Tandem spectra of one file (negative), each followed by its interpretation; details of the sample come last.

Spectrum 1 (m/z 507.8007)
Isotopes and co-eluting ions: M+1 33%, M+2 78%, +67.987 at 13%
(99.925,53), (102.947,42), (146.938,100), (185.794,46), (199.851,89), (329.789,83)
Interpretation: Reads as inorganic or metal-containing ion. Elutes at 1815 s. Energy setting: 30.

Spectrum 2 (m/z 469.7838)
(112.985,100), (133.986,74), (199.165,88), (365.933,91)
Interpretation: Reads as inorganic or metal-containing ion. Elutes at 1817 s. Energy setting: 30.

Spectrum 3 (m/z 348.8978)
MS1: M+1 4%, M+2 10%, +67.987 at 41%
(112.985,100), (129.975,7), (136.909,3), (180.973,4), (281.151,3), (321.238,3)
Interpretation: Reads as inorganic or metal-containing ion. Elutes at 1834 s. Energy setting: 30.

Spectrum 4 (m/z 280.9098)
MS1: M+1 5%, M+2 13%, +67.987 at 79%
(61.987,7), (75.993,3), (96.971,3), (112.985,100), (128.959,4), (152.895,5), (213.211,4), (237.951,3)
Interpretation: Reads as inorganic or metal-containing ion. Elutes at 1839 s. Energy setting: 30.

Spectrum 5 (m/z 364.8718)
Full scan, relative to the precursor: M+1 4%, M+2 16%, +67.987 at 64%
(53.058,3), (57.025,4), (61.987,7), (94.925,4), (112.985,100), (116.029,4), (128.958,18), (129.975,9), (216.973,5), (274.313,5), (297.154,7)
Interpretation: Reads as inorganic or metal-containing ion. Elutes at 1839 s. Energy setting: 30.

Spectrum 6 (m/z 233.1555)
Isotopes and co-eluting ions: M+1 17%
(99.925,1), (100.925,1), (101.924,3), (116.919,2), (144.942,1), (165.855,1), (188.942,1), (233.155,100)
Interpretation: Reads as inorganic or metal-containing ion. Elutes at 1844 s. Energy setting: 30.

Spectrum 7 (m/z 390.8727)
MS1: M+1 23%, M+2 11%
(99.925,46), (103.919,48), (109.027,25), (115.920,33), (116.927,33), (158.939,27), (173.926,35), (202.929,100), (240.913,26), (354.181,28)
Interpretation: Reads as inorganic or metal-containing ion. Elutes at 1844 s. Energy setting: 30.

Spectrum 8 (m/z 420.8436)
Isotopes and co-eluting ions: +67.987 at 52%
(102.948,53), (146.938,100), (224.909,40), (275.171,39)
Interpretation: Reads as inorganic or metal-containing ion. Elutes at 1846 s. Energy setting: 30.

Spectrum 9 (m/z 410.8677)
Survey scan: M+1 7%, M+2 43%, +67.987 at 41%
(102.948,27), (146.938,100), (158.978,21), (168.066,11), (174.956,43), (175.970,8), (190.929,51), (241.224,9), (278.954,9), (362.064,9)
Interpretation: Reads as inorganic or metal-containing ion. Elutes at 1853 s. Energy setting: 30.

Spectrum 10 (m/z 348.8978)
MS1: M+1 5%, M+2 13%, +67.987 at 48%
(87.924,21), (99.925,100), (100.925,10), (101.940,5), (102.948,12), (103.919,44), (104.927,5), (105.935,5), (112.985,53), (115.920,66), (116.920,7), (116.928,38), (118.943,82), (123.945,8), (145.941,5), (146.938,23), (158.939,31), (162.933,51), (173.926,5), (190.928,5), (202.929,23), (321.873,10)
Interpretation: Reads as inorganic or metal-containing ion. Elutes at 1855 s. Energy setting: 30.

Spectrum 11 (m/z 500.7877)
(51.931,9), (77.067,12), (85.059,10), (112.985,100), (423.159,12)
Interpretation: Reads as inorganic or metal-containing ion. This scan alone may not settle the call. Elutes at 1858 s. Energy setting: 30.

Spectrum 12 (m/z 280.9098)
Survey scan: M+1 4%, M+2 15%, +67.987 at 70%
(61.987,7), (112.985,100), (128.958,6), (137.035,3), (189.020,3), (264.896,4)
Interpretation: Reads as inorganic or metal-containing ion. Elutes at 1887 s. Energy setting: 30.

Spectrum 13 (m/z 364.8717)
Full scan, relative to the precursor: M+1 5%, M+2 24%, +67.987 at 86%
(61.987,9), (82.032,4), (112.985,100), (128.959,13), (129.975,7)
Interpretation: Reads as inorganic or metal-containing ion. Elutes at 1899 s. Energy setting: 30.

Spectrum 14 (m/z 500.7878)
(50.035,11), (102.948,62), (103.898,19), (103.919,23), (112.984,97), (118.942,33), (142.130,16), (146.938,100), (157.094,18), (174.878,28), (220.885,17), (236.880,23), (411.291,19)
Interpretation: Reads as inorganic or metal-containing ion. Elutes at 1906 s. Energy setting: 30.

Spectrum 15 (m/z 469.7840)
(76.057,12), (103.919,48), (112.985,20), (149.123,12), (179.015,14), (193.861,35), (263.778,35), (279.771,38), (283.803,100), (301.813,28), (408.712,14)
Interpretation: Reads as inorganic or metal-containing ion. Elutes at 1906 s. Energy setting: 30.

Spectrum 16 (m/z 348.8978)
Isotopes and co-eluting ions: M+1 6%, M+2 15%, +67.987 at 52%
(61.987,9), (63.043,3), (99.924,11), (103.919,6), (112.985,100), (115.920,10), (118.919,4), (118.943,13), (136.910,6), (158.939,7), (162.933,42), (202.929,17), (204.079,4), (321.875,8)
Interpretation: Reads as inorganic or metal-containing ion. Elutes at 1906 s. Energy setting: 30.

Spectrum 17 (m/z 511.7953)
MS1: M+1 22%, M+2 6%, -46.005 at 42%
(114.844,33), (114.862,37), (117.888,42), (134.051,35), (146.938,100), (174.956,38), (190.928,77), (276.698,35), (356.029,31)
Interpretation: Reads as inorganic or metal-containing ion. Elutes at 1914 s. Energy setting: 30.

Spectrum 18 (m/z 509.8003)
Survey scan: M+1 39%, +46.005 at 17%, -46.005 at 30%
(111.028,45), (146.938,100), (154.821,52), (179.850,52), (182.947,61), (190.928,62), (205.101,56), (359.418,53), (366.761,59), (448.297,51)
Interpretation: Reads as inorganic or metal-containing ion. Elutes at 1914 s. Energy setting: 30.

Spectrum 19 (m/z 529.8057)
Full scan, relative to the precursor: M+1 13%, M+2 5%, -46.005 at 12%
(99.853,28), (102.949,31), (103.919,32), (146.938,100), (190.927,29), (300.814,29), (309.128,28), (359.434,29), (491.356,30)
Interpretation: Reads as inorganic or metal-containing ion. Elutes at 1914 s. Energy setting: 30.

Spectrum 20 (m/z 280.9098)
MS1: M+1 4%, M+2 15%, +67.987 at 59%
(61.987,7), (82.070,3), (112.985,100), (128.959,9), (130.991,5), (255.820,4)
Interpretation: Reads as inorganic or metal-containing ion. Elutes at 1919 s. Energy setting: 30.

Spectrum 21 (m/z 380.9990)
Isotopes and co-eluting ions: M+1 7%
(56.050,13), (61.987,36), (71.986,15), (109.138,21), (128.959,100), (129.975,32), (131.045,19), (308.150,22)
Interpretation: Reads as inorganic or metal-containing ion. Elutes at 1936 s. Energy setting: 30.

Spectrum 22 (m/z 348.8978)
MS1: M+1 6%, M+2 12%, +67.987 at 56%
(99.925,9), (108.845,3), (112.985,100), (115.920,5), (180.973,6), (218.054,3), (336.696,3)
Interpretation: Reads as inorganic or metal-containing ion. Elutes at 1940 s. Energy setting: 30.

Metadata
Organism listed for the study: Reticulitermes speratus
Instrument: Q Exactive
Sample metadata: organism: Reticulitermes speratus; tissue: King food; isolate: KF_MT548
Accession: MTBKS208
